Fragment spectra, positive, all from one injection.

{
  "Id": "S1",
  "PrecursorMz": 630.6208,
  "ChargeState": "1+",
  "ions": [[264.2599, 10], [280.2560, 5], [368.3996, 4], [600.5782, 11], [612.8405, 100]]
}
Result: The ion is C42H80NO2+. This scan alone may not settle the call. Much of the strong signal is not assigned to this ion. Eluted at 24.8 min.

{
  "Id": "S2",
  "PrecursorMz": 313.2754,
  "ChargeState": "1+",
  "ions": [[95.0860, 13, "C7H11+"], [97.1016, 5, "C7H13+"], [99.1174, 1, "C7H15+"], [103.0759, 2, "C5H11O2+"], [109.1017, 9, "C8H13+"], [111.1176, 2, "C8H15+"], [117.0919, 1, "C6H13O2+"], [123.1175, 4, "C9H15+"], [131.1070, 1, "C7H15O2+"], [137.1332, 2, "C10H17+"], [139.1122, 1, "C9H15O+"], [151.1492, 1, "C11H19+"], [165.1643, 1, "C12H21+"], [173.1546, 1, "C10H21O2+"], [221.2274, 1, "C16H29+ loss of C3H8O3"], [239.2383, 5, "C16H31O+ loss of C3H6O2"], [257.2489, 12, "C16H33O2+ loss of C3H4O"], [313.2754, 100, "C19H37O3+ precursor"]]
}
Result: A weak lead: MG 16:0, C19H38O4, [M+H-H2O]+. (p = 0.63). Eluted at 24.4 min.

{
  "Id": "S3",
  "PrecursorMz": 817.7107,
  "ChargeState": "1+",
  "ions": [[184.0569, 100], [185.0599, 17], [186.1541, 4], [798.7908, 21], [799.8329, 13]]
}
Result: Tentative composition C47H96N2O6P+. What was isolated is the M+2 isotope of that ion. Eluted at 24.4 min.

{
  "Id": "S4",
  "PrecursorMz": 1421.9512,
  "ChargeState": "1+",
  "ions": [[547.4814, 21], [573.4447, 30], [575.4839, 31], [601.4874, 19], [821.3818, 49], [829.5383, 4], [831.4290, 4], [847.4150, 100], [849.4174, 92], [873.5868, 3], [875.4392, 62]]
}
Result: Tentative composition C77H140NaO17P2+. This ion alone may not settle the call. Much of the strong signal is not assigned to this ion. Eluted at 24.7 min.

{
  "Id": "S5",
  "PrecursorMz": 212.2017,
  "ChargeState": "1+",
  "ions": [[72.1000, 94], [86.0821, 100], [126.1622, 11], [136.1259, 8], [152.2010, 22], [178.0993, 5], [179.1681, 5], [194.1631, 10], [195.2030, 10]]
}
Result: Tentative composition C13H26NO+. This scan alone may not settle the call. Much of the strong signal is not assigned to this ion. Eluted at 24.8 min.

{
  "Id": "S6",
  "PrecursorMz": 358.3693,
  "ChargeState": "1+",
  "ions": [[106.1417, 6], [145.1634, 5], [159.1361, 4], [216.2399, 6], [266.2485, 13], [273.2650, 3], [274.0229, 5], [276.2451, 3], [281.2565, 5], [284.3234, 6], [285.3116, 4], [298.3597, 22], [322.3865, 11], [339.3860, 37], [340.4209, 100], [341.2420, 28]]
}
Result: Tentative composition C22H48NO2+. Eluted at 24.9 min.

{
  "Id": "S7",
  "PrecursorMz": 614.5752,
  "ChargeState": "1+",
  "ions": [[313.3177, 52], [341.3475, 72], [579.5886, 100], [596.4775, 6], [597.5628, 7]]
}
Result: Tentative composition C37H76NO5+. This scan alone may not settle the call. Much of the strong signal is not assigned to this ion. Eluted at 24.4 min.

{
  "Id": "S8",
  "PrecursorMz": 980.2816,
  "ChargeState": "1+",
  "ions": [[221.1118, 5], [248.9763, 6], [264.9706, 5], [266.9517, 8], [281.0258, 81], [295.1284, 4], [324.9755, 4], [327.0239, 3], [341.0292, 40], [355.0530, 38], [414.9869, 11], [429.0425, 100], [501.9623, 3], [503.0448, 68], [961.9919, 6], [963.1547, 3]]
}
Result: Likely siloxane background ion. This scan alone may not settle the call. (p = 0.93). Eluted at 24.9 min.

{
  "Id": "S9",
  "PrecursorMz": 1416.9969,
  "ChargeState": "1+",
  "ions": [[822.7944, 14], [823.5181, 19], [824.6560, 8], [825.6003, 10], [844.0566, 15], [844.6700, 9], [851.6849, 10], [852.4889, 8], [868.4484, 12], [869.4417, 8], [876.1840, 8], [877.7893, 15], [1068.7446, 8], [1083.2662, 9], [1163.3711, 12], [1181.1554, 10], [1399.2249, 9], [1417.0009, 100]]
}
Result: Tentative composition C77H144NO17P2+. This scan alone may not settle the call. Eluted at 24.7 min.

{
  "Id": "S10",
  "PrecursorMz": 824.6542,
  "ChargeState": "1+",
  "ions": [[146.9824, 66, "C2H5NaO4P+"], [184.0740, 7], [619.6050, 47, "C41H79O3+"], [640.6027, 12, "C41H79NNaO2+"], [641.5905, 30, "C43H77O3+"], [764.5912, 5], [765.5804, 100, "C43H83NaO7P+ loss of C3H9N"], [824.6583, 14, "C46H92NNaO7P+ precursor"]]
}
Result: Tentative composition C46H92NNaO7P+. Likely class: Glycerophospholipids. (p = 0.64). Eluted at 24.1 min.

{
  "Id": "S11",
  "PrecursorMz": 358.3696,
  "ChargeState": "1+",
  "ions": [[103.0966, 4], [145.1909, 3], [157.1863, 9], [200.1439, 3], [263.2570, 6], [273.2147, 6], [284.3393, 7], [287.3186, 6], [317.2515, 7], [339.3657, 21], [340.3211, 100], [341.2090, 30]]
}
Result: Tentative composition C22H48NO2+. Eluted at 24.3 min.

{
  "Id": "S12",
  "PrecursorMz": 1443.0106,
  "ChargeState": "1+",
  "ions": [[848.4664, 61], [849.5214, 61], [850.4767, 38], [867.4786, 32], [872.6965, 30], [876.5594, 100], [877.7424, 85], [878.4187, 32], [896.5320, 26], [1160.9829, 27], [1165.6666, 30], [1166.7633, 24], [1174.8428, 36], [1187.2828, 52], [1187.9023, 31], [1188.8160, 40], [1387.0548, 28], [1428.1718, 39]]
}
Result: Tentative composition C79H146NO17P2+. Much of the strong signal is not assigned to this ion. Eluted at 24.8 min.

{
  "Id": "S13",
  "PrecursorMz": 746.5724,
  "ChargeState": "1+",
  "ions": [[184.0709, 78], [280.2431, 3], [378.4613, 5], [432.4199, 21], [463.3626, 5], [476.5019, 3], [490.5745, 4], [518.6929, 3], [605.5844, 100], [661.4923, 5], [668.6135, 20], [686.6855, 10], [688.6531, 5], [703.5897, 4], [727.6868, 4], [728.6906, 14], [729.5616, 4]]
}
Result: Tentative composition C41H81NO8P+. Eluted at 24.8 min.

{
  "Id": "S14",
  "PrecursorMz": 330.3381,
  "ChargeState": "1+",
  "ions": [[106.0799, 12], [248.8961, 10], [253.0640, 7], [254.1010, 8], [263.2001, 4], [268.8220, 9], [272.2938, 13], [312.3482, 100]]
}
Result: The ion is C20H44NO2+. This scan alone may not settle the call. Much of the strong signal is not assigned to this ion. Eluted at 24.8 min.

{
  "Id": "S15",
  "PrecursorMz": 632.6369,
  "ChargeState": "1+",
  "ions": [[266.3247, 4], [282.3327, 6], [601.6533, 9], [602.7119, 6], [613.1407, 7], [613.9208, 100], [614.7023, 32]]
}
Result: Likely inorganic or metal-containing ion. (p = 0.65). Eluted at 24.6 min.

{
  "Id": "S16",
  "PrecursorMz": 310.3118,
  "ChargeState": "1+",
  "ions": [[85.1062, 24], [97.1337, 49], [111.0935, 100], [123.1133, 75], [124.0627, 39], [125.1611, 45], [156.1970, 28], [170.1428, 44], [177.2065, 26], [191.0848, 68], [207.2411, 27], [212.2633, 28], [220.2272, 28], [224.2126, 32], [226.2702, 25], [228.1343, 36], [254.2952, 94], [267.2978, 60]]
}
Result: The ion is C20H40NO+. This scan alone may not settle the call. Much of the strong signal is not assigned to this ion. Eluted at 24.8 min.

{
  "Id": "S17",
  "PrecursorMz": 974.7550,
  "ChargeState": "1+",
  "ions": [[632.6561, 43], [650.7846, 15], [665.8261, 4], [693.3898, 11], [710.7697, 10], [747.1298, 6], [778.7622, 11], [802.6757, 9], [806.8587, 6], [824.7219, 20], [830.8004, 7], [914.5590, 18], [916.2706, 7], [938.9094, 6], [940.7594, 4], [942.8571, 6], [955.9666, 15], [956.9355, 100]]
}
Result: Tentative composition C54H104NO13+. This scan alone may not settle the call. Eluted at 24.2 min.

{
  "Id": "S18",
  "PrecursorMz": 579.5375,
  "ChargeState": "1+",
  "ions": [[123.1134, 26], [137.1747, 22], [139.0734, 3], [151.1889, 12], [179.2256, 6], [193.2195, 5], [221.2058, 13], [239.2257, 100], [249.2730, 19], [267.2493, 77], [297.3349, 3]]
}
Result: The ion is C37H71O4+. This scan alone may not settle the call. Much of the strong signal is not assigned to this ion. Eluted at 24.4 min.

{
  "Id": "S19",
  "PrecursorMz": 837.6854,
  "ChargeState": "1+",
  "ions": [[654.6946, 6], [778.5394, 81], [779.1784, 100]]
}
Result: The ion is C47H95N2NaO6P+. This scan alone may not settle the call. Much of the strong signal is not assigned to this ion. Eluted at 24.6 min.

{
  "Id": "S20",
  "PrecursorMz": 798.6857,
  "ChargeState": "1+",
  "ions": [[593.7427, 3], [618.6736, 11], [657.6603, 3], [738.7156, 5], [739.6859, 100, "C46H91O6+ loss of CHNO2"], [740.4693, 4], [755.6797, 5, "C46H91O7+ loss of HNCO"], [780.6821, 69], [781.4982, 3], [798.6758, 13]]
}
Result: Tentative composition C47H92NO8+. (p = 0.84). Eluted at 24.2 min.

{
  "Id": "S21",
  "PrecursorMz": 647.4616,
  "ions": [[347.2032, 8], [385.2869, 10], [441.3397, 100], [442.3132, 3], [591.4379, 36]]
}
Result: The ion is C42H64O3P+. This scan alone may not settle the call. Eluted at 24.9 min.

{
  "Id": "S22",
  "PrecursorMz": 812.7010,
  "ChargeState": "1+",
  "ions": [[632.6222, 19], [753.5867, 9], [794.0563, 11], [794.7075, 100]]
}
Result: The ion is C48H94NO8+. This scan alone may not settle the call. Much of the strong signal is not assigned to this ion. Eluted at 24.6 min.

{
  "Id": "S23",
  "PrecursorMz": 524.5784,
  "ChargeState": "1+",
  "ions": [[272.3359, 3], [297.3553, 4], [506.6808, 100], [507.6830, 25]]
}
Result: Tentative composition C35H74NO+. This scan alone may not settle the call. Eluted at 24.5 min.

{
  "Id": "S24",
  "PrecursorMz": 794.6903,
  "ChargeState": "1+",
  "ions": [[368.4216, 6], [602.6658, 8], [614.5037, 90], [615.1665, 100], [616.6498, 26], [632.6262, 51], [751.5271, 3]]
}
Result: Tentative composition C48H92NO7+. This scan alone may not settle the call. Eluted at 24.6 min.

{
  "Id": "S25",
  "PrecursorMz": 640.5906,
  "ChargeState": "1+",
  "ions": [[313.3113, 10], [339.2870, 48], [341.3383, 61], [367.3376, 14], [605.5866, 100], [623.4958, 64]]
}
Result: Tentative composition C39H78NO5+. Much of the strong signal is not assigned to this ion. Eluted at 24.4 min.

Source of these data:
Sample origin: Homo sapiens
Acquired on: LTQ Orbitrap Velos
Preparation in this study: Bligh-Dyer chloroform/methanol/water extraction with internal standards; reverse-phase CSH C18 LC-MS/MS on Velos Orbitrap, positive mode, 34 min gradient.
Run details: time: 48 h; material: cells; strain: HEK293T; treatment: viral protein NSP6 plasmid
Dataset: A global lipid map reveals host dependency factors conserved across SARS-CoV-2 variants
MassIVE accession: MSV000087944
